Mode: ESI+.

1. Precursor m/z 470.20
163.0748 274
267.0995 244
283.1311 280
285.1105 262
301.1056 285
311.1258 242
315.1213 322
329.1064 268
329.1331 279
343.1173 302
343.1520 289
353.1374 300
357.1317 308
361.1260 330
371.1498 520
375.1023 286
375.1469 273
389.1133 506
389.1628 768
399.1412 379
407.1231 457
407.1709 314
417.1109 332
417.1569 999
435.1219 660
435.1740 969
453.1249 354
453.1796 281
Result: Formula: undetermined. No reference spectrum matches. Retention 4.5 min.

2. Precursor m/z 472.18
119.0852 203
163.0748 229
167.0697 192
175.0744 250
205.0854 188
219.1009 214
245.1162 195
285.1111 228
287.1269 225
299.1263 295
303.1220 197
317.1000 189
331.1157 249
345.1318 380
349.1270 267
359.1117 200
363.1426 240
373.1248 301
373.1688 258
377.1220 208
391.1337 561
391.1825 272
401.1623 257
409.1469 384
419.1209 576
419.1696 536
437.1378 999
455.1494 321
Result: Small ions: 119.0852 C9H11+. Formula: undetermined. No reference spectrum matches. Retention 4.7 min.

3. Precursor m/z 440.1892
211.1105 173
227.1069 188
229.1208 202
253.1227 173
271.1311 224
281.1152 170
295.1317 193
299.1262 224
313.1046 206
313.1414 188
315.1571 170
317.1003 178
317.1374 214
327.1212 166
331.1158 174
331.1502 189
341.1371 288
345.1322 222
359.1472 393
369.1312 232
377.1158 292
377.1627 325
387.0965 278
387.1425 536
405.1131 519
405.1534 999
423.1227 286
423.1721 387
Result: Formula: undetermined. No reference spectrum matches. Retention 4.6 min.

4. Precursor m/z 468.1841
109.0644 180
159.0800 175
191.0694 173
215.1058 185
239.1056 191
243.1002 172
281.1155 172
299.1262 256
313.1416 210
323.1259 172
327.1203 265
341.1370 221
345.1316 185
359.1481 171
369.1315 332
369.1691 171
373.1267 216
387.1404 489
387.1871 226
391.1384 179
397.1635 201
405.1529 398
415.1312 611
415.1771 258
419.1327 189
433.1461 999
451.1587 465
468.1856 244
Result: Small ions: 109.0644 C7H9O+. Formula: undetermined. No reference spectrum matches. Retention 4.7 min.

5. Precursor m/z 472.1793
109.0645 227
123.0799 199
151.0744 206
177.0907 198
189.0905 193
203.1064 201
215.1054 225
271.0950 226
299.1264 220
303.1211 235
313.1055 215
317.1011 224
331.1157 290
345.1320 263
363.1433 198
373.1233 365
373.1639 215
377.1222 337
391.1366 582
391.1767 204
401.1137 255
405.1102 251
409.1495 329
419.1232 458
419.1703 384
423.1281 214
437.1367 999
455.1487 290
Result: Small ions: 123.0799 C8H11O+, 109.0645 C7H9O+. Formula: undetermined. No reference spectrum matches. Retention 4.6 min.

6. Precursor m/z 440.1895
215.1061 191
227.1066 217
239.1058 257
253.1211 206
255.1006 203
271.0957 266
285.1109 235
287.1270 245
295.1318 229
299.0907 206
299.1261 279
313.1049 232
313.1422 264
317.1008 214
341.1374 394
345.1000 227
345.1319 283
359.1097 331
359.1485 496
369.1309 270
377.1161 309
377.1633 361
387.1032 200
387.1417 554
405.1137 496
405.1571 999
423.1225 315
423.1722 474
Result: Formula: undetermined. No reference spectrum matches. Retention 4.5 min.

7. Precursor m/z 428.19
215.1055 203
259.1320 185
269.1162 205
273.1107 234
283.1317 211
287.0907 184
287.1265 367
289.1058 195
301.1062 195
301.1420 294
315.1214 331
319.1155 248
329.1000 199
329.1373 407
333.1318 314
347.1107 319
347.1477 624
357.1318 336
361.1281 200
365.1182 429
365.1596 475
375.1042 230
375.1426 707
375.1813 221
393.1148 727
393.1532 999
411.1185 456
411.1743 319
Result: Formula: undetermined. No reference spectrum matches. Retention 4.5 min.

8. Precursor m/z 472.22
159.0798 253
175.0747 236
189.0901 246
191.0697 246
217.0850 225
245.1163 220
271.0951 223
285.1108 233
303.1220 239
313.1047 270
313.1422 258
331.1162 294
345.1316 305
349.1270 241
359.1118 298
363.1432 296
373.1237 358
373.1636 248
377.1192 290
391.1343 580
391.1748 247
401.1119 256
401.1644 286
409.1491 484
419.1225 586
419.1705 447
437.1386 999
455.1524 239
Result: Formula: undetermined. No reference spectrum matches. Retention 4.5 min.

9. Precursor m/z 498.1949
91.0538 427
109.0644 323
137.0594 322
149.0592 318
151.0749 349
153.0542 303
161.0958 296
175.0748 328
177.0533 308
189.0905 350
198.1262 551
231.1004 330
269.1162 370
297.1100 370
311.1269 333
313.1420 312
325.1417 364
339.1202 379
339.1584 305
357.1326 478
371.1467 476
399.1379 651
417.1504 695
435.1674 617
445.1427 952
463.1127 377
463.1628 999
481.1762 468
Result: Small ions: 153.0542 C8H9O3+, 151.0749 C9H11O2+, 137.0594 C8H9O2+, 109.0644 C7H9O+, 91.0538 C7H7+. Possible markers: 91.0538 (benzyl or tropylium). Formula: undetermined. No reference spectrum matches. Retention 4.6 min.

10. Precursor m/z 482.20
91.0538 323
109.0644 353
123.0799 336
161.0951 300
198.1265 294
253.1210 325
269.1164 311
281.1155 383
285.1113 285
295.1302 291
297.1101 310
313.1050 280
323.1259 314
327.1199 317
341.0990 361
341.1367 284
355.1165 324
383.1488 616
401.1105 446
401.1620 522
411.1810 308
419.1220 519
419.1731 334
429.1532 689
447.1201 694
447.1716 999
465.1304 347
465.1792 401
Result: Small ions: 123.0799 C8H11O+, 109.0644 C7H9O+, 91.0538 C7H7+. Possible markers: 91.0538 (benzyl or tropylium). Formula: undetermined. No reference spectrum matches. Retention 4.6 min.

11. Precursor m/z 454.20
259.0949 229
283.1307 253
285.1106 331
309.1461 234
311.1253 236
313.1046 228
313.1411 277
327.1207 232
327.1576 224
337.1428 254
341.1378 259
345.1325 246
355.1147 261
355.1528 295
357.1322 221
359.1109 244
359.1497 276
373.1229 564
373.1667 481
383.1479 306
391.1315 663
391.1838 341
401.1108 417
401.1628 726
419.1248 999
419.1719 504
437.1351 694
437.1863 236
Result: Reads as metal adduct ion. Retention 4.6 min.

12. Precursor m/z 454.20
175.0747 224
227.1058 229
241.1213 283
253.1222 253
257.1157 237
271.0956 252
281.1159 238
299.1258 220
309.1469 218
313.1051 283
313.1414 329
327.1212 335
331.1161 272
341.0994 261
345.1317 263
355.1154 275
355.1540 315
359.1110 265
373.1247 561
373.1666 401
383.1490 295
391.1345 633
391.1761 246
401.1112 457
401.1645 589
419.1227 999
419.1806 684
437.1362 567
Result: Reads as metal adduct ion. Retention 4.5 min.

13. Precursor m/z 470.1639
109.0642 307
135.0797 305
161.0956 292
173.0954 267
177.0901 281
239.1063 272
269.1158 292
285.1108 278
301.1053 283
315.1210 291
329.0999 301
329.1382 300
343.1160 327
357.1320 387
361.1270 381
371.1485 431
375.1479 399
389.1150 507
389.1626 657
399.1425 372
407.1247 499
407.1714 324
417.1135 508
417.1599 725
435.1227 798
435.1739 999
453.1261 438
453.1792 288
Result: Small ions: 135.0797 C9H11O+, 109.0642 C7H9O+. Formula: undetermined. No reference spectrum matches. Retention 4.5 min.

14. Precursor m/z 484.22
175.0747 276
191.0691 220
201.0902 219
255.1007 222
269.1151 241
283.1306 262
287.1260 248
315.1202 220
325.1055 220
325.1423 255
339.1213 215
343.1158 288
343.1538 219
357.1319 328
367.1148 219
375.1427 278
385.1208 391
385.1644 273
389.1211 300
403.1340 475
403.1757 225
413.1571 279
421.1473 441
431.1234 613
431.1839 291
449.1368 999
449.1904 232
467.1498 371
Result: Formula: undetermined. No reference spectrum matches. Retention 4.5 min.

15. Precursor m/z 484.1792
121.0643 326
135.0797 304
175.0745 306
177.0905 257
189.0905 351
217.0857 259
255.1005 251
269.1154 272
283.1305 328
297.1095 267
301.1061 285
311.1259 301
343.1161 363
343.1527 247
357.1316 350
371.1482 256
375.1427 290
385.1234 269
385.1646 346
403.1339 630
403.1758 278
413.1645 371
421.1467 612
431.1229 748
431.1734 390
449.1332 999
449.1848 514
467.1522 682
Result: Small ions: 135.0797 C9H11O+, 121.0643 C8H9O+. Formula: undetermined. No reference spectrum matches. Retention 4.5 min.

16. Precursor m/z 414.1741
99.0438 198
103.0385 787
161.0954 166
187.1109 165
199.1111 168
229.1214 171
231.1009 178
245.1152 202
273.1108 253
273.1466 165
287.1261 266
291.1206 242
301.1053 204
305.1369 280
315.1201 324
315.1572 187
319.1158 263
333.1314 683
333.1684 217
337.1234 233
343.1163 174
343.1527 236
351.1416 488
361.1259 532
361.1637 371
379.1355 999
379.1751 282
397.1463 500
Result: Small ions: 103.0385 C4H7O3+, 99.0438 C5H7O2+. Formula: undetermined. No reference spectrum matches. Retention 4.7 min.

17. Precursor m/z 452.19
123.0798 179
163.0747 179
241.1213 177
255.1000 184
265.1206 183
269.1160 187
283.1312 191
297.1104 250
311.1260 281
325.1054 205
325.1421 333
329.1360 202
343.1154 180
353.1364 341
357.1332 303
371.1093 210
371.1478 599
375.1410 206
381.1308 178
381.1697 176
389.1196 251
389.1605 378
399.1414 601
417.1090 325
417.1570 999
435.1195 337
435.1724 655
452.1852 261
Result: Small ions: 123.0798 C8H11O+. Formula: undetermined. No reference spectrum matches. Retention 4.6 min.

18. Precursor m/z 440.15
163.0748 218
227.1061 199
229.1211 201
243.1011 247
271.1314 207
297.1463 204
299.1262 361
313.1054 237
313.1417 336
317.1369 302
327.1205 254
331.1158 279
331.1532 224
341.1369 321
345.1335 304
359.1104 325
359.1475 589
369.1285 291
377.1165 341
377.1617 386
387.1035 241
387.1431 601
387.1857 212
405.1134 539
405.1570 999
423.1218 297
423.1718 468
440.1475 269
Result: Formula: undetermined. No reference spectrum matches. Retention 4.5 min.

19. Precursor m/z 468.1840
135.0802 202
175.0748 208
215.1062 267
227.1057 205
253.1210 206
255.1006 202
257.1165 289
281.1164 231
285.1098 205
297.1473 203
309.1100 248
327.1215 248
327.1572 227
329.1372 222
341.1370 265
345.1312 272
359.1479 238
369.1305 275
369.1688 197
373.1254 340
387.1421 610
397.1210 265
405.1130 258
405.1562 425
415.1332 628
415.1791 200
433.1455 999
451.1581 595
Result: Small ions: 135.0802 C9H11O+. Formula: undetermined. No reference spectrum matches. Retention 4.6 min.

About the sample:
Source given for the study: environmental samples
Mass spectrometer: Q Exactive
Material: soil dissolved organic matter
Setting: Amazon rain-forest soil
Method: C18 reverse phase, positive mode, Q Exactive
Extract: solid phase extraction (PPL), methanol
Data set: Soil DOM
